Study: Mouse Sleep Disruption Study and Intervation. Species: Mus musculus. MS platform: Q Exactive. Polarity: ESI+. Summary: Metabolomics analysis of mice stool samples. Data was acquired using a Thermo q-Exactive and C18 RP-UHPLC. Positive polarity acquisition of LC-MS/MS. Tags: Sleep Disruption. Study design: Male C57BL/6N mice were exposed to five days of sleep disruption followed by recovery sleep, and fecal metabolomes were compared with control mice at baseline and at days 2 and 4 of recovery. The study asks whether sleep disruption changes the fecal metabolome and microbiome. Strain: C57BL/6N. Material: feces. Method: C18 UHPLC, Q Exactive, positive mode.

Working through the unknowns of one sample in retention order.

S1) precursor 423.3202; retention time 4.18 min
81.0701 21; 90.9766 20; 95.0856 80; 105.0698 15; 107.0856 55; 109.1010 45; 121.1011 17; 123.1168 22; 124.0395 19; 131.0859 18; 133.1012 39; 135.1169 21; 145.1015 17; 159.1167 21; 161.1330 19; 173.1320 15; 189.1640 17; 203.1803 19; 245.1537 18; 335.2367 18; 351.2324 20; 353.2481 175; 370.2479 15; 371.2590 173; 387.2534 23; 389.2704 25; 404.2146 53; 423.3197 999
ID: The ion is C24H43N2O4+. This scan alone may not settle the call.

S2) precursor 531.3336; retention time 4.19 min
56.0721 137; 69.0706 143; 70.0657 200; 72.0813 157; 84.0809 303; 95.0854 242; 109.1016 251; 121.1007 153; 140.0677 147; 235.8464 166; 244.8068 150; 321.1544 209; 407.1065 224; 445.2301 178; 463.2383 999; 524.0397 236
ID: Small ions: 121.1007 C9H13+, 109.1016 C8H13+, 95.0854 C7H11+, 84.0809 C5H10N+, 72.0813 C4H10N+, 70.0657 C4H8N+, 69.0706 C5H9+. Possible markers: 84.0809 (lysine or pipecolate immonium), 70.0657 (proline immonium).

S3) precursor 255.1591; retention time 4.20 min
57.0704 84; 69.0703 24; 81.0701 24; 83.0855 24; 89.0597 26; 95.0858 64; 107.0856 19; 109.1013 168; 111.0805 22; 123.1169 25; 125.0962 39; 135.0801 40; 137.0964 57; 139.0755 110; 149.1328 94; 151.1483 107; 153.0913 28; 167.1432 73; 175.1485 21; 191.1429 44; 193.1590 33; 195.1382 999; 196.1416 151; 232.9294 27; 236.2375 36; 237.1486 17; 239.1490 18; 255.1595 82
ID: Ion C14H23O4+, likely [M+H]+ of C14H22O4; structure open.
Peak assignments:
- 57.0704 C4H9+ (loss of C10H14O4)
- 95.0858 C7H11+ (loss of C7H12O4)
- 109.1013 C8H13+ (loss of C6H10O4)
- 135.0801 C9H11O+ (loss of C5H12O3)
- 137.0964 C9H13O+ (loss of C5H10O3)
- 139.0755 C8H11O2+ (loss of C6H12O2)
- 149.1328 C11H17+ (loss of C3H6O4)
- 151.1483 C11H19+ (loss of C3H4O4)
- 167.1432 C11H19O+ (loss of C3H4O3)
- 191.1429 C13H19O+ (loss of CH2O2 + H2O)
- 195.1382 C12H19O2+ (loss of C2H4O2)
- 255.1595 C14H23O4+ precursor

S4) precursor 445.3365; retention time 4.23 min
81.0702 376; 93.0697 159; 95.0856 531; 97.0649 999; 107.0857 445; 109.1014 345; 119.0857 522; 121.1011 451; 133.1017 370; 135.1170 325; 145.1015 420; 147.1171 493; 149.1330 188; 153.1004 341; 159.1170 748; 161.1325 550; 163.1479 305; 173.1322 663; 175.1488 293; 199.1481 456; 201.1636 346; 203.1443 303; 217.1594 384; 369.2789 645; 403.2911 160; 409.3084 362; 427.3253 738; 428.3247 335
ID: Mass differences fit H2O to 427.3253, C3H6 to 403.2911. Small ions: 173.1322 C13H17+, 163.1479 C12H19+, 161.1325 C12H17+, 159.1170 C12H15+, 149.1330 C11H17+, 147.1171 C11H15+, 145.1015 C11H13+, 135.1170 C10H15+, 133.1017 C10H13+, 121.1011 C9H13+, 119.0857 C9H11+, 109.1014 C8H13+, 107.0857 C8H11+, 95.0856 C7H11+, 93.0697 C7H9+, 81.0702 C6H9+.

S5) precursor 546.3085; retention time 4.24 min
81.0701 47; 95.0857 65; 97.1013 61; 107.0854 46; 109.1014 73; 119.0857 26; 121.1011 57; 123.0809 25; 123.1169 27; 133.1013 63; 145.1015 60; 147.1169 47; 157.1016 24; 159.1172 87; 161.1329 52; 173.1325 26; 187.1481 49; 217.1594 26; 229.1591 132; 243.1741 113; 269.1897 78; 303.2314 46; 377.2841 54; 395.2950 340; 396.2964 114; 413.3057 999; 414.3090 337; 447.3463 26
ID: Tentative composition C27H48NO8S+.

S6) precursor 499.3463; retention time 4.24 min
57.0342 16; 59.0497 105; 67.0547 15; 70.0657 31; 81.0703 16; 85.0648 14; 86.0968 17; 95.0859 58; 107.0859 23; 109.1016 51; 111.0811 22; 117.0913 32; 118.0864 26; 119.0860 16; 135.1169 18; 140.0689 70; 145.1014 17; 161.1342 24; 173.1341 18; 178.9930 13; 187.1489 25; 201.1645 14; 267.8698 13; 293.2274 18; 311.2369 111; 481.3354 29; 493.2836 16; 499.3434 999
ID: Mass differences fit H2O to 481.3354. Small ions: 145.1014 C11H13+, 135.1169 C10H15+, 119.0860 C9H11+, 118.0864 C5H12NO2+, 111.0811 C7H11O+, 109.1016 C8H13+, 107.0859 C8H11+, 95.0859 C7H11+, 86.0968 C5H12N+, 81.0703 C6H9+, 70.0657 C4H8N+, 67.0547 C5H7+, 59.0497 C3H7O+, 57.0342 C3H5O+. Possible markers: 86.0968 (leucine or isoleucine immonium), 70.0657 (proline immonium).

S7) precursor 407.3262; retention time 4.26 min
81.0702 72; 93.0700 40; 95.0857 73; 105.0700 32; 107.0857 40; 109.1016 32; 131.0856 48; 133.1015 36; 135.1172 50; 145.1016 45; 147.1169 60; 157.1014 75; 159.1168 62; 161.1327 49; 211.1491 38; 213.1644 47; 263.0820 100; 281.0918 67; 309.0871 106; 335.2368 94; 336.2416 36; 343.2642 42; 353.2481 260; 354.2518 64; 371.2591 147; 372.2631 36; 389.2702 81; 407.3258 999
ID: Small ions: 161.1327 C12H17+, 159.1168 C12H15+, 157.1014 C12H13+, 147.1169 C11H15+, 145.1016 C11H13+, 135.1172 C10H15+, 133.1015 C10H13+, 131.0856 C10H11+, 109.1016 C8H13+, 107.0857 C8H11+, 105.0700 C8H9+, 95.0857 C7H11+, 93.0700 C7H9+, 81.0702 C6H9+.

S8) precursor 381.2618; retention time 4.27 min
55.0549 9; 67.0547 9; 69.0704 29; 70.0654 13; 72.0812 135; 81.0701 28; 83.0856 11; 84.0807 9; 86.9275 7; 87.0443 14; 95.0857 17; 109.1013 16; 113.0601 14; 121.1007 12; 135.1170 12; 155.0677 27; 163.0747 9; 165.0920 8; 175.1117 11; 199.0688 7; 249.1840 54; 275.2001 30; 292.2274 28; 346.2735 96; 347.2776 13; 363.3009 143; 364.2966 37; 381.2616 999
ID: Tentative composition C20H38NaO5+. This scan alone may not settle the call.
